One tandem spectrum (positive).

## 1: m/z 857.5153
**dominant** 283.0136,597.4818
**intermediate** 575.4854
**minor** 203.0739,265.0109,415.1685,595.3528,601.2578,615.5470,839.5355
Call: The ion is C43H79NaO13P+. A better scan would help confirm this. Elutes at 906 s.

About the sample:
Organism or sample type: Homo sapiens
MS platform: LTQ Velos ETD
Method: LC-MS/MS lipidomics positive mode
Clinical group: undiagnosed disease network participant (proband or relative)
Material: blood plasma
Data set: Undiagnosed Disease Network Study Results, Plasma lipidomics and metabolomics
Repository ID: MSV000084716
